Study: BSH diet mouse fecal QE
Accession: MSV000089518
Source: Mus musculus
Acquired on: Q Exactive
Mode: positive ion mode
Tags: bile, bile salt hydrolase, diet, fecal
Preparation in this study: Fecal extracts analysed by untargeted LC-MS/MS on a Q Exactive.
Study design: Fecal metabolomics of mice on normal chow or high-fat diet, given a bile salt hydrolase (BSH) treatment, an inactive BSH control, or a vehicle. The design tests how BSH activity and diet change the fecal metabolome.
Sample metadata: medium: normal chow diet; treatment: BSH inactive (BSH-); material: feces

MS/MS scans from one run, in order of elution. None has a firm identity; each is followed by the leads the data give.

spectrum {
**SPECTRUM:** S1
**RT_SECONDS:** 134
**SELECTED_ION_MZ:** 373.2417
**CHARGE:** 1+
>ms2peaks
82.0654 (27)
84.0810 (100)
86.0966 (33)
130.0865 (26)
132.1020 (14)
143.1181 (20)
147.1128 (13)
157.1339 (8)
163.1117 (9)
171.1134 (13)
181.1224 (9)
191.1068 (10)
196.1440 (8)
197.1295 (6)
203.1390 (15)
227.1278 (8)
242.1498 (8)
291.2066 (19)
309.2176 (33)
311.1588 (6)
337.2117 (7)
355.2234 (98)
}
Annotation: Fragments with one fitting formula: 171.1134 C8H15N2O2+, 163.1117 C11H15O+, 157.1339 C8H17N2O+, 147.1128 C6H15N2O2+, 143.1181 C7H15N2O+, 132.1020 C6H14NO2+, 130.0865 C6H12NO2+, 86.0966 C5H12N+, 84.0810 C5H10N+, 82.0654 C5H8N+. Formula: undetermined. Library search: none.

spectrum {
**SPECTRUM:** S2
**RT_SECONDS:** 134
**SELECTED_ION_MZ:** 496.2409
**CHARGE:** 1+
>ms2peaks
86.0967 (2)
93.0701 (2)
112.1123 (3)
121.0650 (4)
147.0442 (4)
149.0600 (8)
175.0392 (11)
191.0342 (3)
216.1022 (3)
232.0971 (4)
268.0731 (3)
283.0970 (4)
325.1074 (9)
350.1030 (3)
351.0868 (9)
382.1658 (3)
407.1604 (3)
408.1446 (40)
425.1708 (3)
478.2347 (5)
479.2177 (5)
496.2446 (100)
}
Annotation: Fragments with one fitting formula: 121.0650 C8H9O+, 112.1123 C7H14N+, 93.0701 C7H9+, 86.0967 C5H12N+. Formula: undetermined. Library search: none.

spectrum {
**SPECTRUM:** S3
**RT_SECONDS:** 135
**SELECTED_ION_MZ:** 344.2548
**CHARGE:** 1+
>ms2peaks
85.0286 (1)
86.0966 (100) [C5H12N+]
132.1021 (3)
137.0961 (1)
185.1651 (60) [C10H21N2O+]
189.0910 (1)
199.1807 (21) [C11H23N2O+]
207.1018 (1)
209.1170 (1)
213.1600 (25) [C11H21N2O2+]
225.1124 (3)
227.1757 (9) [C12H23N2O2+]
231.1708 (7) [C11H23N2O3+]
245.1863 (5) [C12H25N2O3+ (loss of C5H9NO)]
309.0829 (1)
}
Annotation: [M+H]+ of C17H33N3O4; a weak lead is Val-Leu-Ile, CCC(C)C(NC(=O)C(CC(C)C)NC(=O)C(N)C(C)C)C(=O)O or something close to it. Class: Polypeptides. (p = 0.51)

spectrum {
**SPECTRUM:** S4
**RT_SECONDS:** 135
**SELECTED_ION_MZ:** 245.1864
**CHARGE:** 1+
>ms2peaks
79.0545 (1)
86.0966 (17) [C5H12N+]
93.0701 (2)
107.0858 (1)
119.0856 (6) [C9H11+]
121.1013 (100) [C9H13+]
131.0858 (3)
132.1023 (2)
135.1170 (5) [C10H15+]
145.1014 (5) [C11H13+]
146.1177 (25) [C7H16NO2+ (loss of C5H9NO)]
149.0965 (5) [C10H13O+ (loss of C2H12N2O2)]
163.1120 (25) [C11H15O+ (loss of CH10N2O2)]
167.1064 (2)
181.1225 (17) [C11H17O2+ (loss of CH8N2O)]
185.1652 (1)
191.1068 (29)
209.1168 (9)
227.1279 (17)
228.0492 (2)
228.1022 (1)
245.1864 (4) [C12H25N2O3+ precursor]
}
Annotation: C12H25N2O3+; most likely C12H24N2O3 as [M+H]+. No structure assigned. Class: Carboxylic acids and derivatives. (p = 0.85)

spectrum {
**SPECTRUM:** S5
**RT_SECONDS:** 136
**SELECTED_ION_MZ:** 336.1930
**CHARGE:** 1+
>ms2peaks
75.0557 (12) [C2H7N2O+]
84.0811 (1)
86.0966 (35) [C5H12N+]
103.0545 (1)
120.0809 (100) [C8H10N+]
125.0964 (2)
126.0221 (4)
132.0810 (2)
132.1021 (9) [C6H14NO2+]
133.1012 (1)
136.0619 (11)
143.1181 (87) [C7H15N2O+]
166.0865 (22) [C9H12NO2+]
167.0899 (1)
171.1131 (13) [C8H15N2O2+]
177.1023 (9) [C10H13N2O+]
189.1241 (11) [C8H17N2O3+]
195.0850 (2)
205.0974 (11) [C11H13N2O2+]
247.1335 (3)
290.1863 (5) [C16H24N3O2+ (loss of CH2O2)]
336.1930 (15) [C17H26N3O4+ precursor]
}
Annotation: [M+H]+ of C17H25N3O4; a weak lead is Gly-Leu-Phe, CC(C)CC(NC(=O)CN)C(=O)NC(Cc1ccccc1)C(=O)O or something close to it. (p = 0.51).
Structure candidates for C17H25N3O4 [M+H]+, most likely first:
  Gly-Leu-Phe, CC(C)CC(NC(=O)CN)C(=O)NC(Cc1ccccc1)C(=O)O: 0.29
  Gly-Phe-Leu, CC(C)CC(NC(=O)C(Cc1ccccc1)NC(=O)CN)C(=O)O: 0.05
  Gly-Phe-Ile, CCC(C)C(NC(=O)C(Cc1ccccc1)NC(=O)CN)C(=O)O: 0.05
  Gly-Ile-Phe, CCC(C)C(NC(=O)CN)C(=O)NC(Cc1ccccc1)C(=O)O: 0.05
  other: 0.56

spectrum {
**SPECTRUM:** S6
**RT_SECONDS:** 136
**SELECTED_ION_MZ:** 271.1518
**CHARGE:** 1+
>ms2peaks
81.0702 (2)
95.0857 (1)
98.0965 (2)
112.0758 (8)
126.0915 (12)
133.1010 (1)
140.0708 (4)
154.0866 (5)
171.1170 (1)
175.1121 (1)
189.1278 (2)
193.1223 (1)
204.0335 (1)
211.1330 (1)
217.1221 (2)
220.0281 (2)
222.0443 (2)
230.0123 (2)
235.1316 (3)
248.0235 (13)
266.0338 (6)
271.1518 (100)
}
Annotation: Losses from the precursor: 2 H2O to 235.1316. Fragments with one fitting formula: 171.1170 C13H15+, 133.1010 C10H13+, 126.0915 C7H12NO+, 112.0758 C6H10NO+, 98.0965 C6H12N+, 95.0857 C7H11+, 81.0702 C6H9+. Formula: undetermined. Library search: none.

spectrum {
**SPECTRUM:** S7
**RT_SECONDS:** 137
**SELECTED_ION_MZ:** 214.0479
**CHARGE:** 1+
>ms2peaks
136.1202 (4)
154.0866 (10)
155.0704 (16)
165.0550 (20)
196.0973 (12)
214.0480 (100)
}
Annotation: Formula: undetermined. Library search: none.

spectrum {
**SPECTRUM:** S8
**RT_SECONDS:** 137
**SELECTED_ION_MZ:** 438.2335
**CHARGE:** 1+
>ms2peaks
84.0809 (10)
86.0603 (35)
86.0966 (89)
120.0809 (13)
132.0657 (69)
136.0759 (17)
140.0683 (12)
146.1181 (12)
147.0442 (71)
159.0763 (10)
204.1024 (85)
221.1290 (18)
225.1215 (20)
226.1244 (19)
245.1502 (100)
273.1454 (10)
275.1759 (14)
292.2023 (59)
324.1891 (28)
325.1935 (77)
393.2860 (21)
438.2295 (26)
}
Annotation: Fragments with one fitting formula: 159.0763 C6H11N2O3+, 146.1181 C7H16NO2+, 136.0759 C8H10NO+, 132.0657 C5H10NO3+, 120.0809 C8H10N+, 86.0966 C5H12N+, 86.0603 C4H8NO+, 84.0809 C5H10N+. Formula: undetermined. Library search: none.

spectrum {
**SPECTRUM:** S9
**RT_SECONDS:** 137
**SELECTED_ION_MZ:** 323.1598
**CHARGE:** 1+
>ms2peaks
81.0702 (3)
86.0965 (2)
91.0544 (1)
93.0700 (2)
95.0491 (1)
95.0858 (2)
96.0807 (2)
101.0595 (2)
107.0857 (1)
123.0806 (2)
124.0759 (20) [C7H10NO+]
136.0760 (9) [C8H10NO+]
164.0709 (100) [C9H10NO2+]
182.0815 (85) [C9H12NO3+]
205.1422 (2)
210.0736 (2)
223.1525 (2)
234.0869 (3)
260.1628 (8)
278.1724 (1)
287.1651 (2)
305.1837 (12)
}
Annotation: Best ion formula, uncertain: C16H23N2O5+. (p = 0.51)

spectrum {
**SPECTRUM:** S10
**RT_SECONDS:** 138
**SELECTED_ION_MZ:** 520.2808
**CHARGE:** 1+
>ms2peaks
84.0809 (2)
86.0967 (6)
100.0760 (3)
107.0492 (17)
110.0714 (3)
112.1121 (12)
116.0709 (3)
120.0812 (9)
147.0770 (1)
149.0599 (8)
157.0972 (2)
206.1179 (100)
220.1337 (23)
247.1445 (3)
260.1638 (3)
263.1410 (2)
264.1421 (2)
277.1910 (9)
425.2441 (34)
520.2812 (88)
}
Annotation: Fragments with one fitting formula: 120.0812 C8H10N+, 112.1121 C7H14N+, 107.0492 C7H7O+, 86.0967 C5H12N+. Formula candidates: C30H38N3O5+, score 0.28. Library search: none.

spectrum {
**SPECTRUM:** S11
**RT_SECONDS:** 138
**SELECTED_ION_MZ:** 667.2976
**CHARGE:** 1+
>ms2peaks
86.0966 (15) [C5H12N+]
110.0716 (4)
122.0607 (8) [C7H8NO+]
140.0710 (26) [C7H10NO2+]
146.0603 (4)
148.0759 (20) [C9H10NO+]
174.0562 (4)
194.0825 (6)
287.1396 (29) [C16H19N2O3+]
299.1416 (5)
305.1501 (100) [C16H21N2O4+]
305.1847 (6)
327.1352 (40) [C18H19N2O4+]
341.1503 (25) [C19H21N2O4+]
367.1305 (11) [C20H19N2O5+]
408.1938 (5)
450.2041 (11)
451.2165 (4)
482.2285 (67) [C26H32N3O6+]
508.2090 (12) [C27H30N3O7+]
591.2818 (11) [C32H39N4O7+ (loss of C2H4O3)]
617.2584 (4)
}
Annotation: C34H43N4O10+; most likely C34H42N4O10 as [M+H]+. No structure assigned. (p = 0.74).
Structure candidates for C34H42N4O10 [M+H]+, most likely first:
  COC(=O)C1C(=O)c2c([nH]c(CC3NC(=O)C(C)=C3CCO)c2C)C1c1[nH]c(CC2NC(=O)C(C(O)CO)=C2C)c(C)c1CCC(=O)O (in silico): 0.07
  Cc1c(C=O)[nH]c(Cc2[nH]c3c(c2C)C(=O)C(C(=O)O)C3c2[nH]c(CC3NC(=O)C(C(O)CO)C3C)c(C)c2CCC(=O)O)c1CCO (in silico): 0.03
  other: 0.90

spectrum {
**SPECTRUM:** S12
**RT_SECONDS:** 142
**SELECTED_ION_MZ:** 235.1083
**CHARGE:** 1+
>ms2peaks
145.0760 (1)
146.0969 (1)
147.0919 (9) [C9H11N2+ (loss of C3H4O3)]
161.1078 (2)
173.0713 (3)
189.1026 (10) [C11H13N2O+ (loss of CH2O2)]
191.0817 (41) [C10H11N2O2+ (loss of C2H4O)]
207.1128 (1)
217.0976 (67) [C12H13N2O2+ (loss of H2O)]
235.1081 (100) [C12H15N2O3+ precursor]
}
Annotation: [M+H]+ of C12H14N2O3; best candidate, uncertain: 4-(2-hydroxyethyl)-6,7-dimethyl-1H-quinoxaline-2,3-dione, Cc1cc2[nH]c(=O)c(=O)n(CCO)c2cc1C. (p = 0.56).
Structure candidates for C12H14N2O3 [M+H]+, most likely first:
  4-(2-hydroxyethyl)-6,7-dimethyl-1H-quinoxaline-2,3-dione, Cc1cc2[nH]c(=O)c(=O)n(CCO)c2cc1C: 0.56
  other: 0.44

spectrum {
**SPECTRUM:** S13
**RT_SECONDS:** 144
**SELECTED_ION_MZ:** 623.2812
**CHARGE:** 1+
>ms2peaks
86.0966 (11) [C5H12N+]
130.0653 (4) [C9H8N+]
136.0759 (71) [C8H10NO+]
146.0602 (84) [C9H8NO+]
157.1337 (6) [C8H17N2O+]
159.0919 (28) [C10H11N2+]
188.0708 (100) [C11H10NO2+]
205.0978 (43) [C11H13N2O2+]
245.1292 (14) [C14H17N2O2+]
271.0626 (4)
273.1236 (80) [C15H17N2O3+]
281.1295 (4)
287.1395 (4)
301.1183 (18) [C16H17N2O4+]
305.1494 (7) [C16H21N2O4+]
306.1447 (14) [C15H20N3O4+]
318.1447 (13) [C16H20N3O4+]
356.1617 (14) [C19H22N3O4+]
374.1690 (6)
384.1553 (7) [C20H22N3O5+]
402.1652 (6)
588.2447 (10) [C31H34N5O7+ (loss of H2O + NH3)]
}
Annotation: Best ion formula, uncertain: C31H39N6O8+. (p = 0.76)

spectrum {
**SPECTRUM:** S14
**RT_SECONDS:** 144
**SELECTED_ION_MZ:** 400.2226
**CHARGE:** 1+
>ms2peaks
84.0811 (3) [C5H10N+]
86.0966 (2) [C5H12N+]
116.0708 (1)
120.0814 (1)
126.0223 (1)
140.0688 (2)
142.0627 (8) [C8H9NNa+]
154.0841 (5) [C6H13NNaO2+]
169.0500 (1)
188.0686 (15) [C9H11NNaO2+]
252.0995 (1)
253.1526 (4) [C11H22N2NaO3+]
269.1262 (1)
287.1369 (51) [C14H20N2NaO3+]
309.1672 (1)
310.1935 (1)
356.2029 (1)
400.2220 (100) [C20H31N3NaO4+ precursor]
}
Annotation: C20H31N3NaO4+; most likely C20H31N3O4 as [M+Na]+. No structure assigned. This scan alone may not settle the call. (p = 0.71)

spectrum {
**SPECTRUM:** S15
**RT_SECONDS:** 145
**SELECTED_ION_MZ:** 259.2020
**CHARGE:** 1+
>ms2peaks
81.0705 (1)
86.0966 (100) [C5H12N+]
95.0859 (1)
109.1012 (1)
132.1018 (1)
146.1178 (52) [C7H16NO2+]
154.1227 (5) [C9H16NO+]
199.1811 (5) [C11H23N2O+ (loss of C2H4O2)]
223.1449 (12)
241.1564 (5)
259.2024 (10) [C13H27N2O3+ precursor]
}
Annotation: [M+H]+ of C13H26N2O3; a weak lead is Leu-leu-ome, COC(=O)C(CC(C)C)NC(=O)C(N)CC(C)C or something close to it. Class: Carboxylic acids and derivatives. (p = 0.52).
Structure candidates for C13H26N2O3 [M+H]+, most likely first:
  Leu-leu-ome, COC(=O)C(CC(C)C)NC(=O)C(N)CC(C)C: 0.52
  other: 0.48

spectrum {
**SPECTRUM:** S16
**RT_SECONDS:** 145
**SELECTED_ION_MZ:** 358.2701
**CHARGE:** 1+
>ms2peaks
85.0288 (3)
86.0966 (100) [C5H12N+]
118.0865 (2)
132.1023 (3)
137.0601 (4) [C8H9O2+]
151.1122 (1)
179.1073 (2)
199.1807 (63) [C11H23N2O+]
220.1336 (1)
223.0759 (1)
227.1757 (26) [C12H23N2O2+]
245.1866 (9) [C12H25N2O3+]
249.1004 (1)
}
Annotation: C18H36N3O4+; most likely C18H35N3O4 as [M+H]+. No structure assigned. (p = 0.98).
Structure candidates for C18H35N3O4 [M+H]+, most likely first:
  Leu-leu-leu, CC(C)CC(N)C(=O)NC(CC(C)C)C(=O)NC(CC(C)C)C(=O)O: 0.15
  Ile-Ile-Ile, CCC(C)C(N)C(=O)NC(C(=O)NC(C(=O)O)C(C)CC)C(C)CC: 0.04
  other: 0.81

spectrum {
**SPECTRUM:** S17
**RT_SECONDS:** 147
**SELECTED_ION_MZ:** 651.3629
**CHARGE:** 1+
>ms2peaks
86.0966 (28) [C5H12N+]
116.0708 (30) [C5H10NO2+]
212.1282 (34) [C11H18NO3+]
228.1022 (24) [C14H14NO2+]
229.1553 (26) [C11H21N2O3+]
233.1652 (17) [C14H21N2O+]
261.1603 (17) [C15H21N2O2+]
264.1234 (62) [C14H18NO4+]
311.1756 (84) [C19H23N2O2+]
339.1703 (43) [C20H23N2O3+]
341.1864 (100) [C20H25N2O3+]
351.1709 (17) [C21H23N2O3+]
359.1971 (88) [C20H27N2O4+]
369.1821 (49) [C21H25N2O4+]
377.2074 (20) [C20H29N2O5+]
387.1915 (40) [C21H27N2O5+]
405.2029 (14) [C21H29N2O6+]
452.2552 (34) [C28H36O5+•]
482.2655 (46) [C29H38O6+•]
500.2770 (16) [C27H38N3O6+]
567.3180 (15)
597.3302 (14) [C32H45N4O7+ (loss of 3 H2O)]
}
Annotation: Best ion formula, uncertain: C32H51N4O10+. (p = 0.64)

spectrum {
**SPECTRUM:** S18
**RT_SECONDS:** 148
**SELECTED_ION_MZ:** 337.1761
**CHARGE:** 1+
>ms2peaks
124.0758 (8) [C7H10NO+]
136.0759 (10) [C8H10NO+]
148.0758 (1)
164.0708 (100) [C9H10NO2+]
166.0865 (3)
180.0657 (1)
182.0814 (81) [C9H12NO3+]
}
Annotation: C17H25N2O5+; most likely C17H24N2O5 as [M+H]+. No structure assigned. This scan alone may not settle the call. (p = 0.76)

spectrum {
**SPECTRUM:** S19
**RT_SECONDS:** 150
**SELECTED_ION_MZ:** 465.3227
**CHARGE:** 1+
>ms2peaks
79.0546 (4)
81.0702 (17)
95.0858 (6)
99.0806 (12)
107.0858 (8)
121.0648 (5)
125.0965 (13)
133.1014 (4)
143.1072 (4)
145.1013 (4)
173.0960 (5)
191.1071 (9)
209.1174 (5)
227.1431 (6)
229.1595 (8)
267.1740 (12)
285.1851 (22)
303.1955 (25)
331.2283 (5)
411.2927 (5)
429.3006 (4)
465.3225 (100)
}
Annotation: Losses from the precursor: 2 H2O to 429.3006. Fragments with one fitting formula: 145.1013 C11H13+, 143.1072 C8H15O2+, 133.1014 C10H13+, 125.0965 C8H13O+, 121.0648 C8H9O+, 107.0858 C8H11+, 99.0806 C6H11O+, 95.0858 C7H11+, 81.0702 C6H9+, 79.0546 C6H7+. Formula: undetermined. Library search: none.

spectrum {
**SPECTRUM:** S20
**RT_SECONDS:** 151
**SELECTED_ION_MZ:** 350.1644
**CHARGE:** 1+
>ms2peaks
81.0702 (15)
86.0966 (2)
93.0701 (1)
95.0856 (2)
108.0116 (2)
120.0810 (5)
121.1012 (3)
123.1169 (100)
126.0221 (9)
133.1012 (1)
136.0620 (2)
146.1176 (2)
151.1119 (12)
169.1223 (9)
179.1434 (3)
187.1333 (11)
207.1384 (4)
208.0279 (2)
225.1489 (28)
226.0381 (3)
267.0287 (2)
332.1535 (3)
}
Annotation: Formula candidates: C15H28NO6S+, score 0.72. If right, neutral C15H27NO6S, [M+H]+. Under C15H28NO6S+: main product ions: 225.1489 C13H21O3+, 187.1333 C10H19O3+, 169.1223 C10H17O2+, 151.1119 C10H15O+, 126.0221 C2H8NO3S+, 123.1169 C9H15+, 120.0810 C8H10N+, 81.0702 C6H9+. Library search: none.

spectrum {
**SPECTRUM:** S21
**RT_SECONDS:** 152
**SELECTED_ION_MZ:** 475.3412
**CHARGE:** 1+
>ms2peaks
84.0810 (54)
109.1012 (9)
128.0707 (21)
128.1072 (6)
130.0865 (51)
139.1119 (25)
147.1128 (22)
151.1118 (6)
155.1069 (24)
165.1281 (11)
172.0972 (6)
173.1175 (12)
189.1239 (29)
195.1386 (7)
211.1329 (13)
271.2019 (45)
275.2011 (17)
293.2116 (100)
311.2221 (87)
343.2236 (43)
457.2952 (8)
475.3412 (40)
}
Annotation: Fragments with one fitting formula: 173.1175 C9H17O3+, 172.0972 C8H14NO3+, 165.1281 C11H17O+, 155.1069 C9H15O2+, 151.1118 C10H15O+, 147.1128 C6H15N2O2+, 139.1119 C9H15O+, 130.0865 C6H12NO2+, 128.1072 C7H14NO+, 128.0707 C6H10NO2+, 109.1012 C8H13+, 84.0810 C5H10N+. Formula: undetermined. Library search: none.

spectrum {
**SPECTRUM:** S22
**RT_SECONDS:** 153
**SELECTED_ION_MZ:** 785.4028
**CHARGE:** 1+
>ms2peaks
84.0810 (23) [C5H10N+]
91.8910 (1)
116.0705 (3)
130.0652 (2)
132.0843 (100) [C6H14NS+]
159.0921 (2)
177.1054 (1)
190.1236 (2)
213.1236 (15)
243.0807 (2)
260.1426 (6) [C11H22N3O2S+]
274.7642 (1)
284.1402 (2)
288.1379 (29)
359.2124 (2)
387.2065 (27)
399.2017 (2)
499.1272 (1)
529.2979 (5)
545.2925 (8)
571.8968 (1)
573.2854 (21)
}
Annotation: C38H57N8O8S+; most likely C38H56N8O8S as [M+H]+. No structure assigned. (p = 0.77).
Structure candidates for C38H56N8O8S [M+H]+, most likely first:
  CSCCC(C(=O)NC(CCC(N)=O)C(=O)NC(C(=O)NC(Cc1c[nH]c2ccccc12)C(=O)N1CCCC1C(=O)N1CCCC1C(=O)O)C(C)C)N(C)C (in silico): 0.10
  other: 0.90
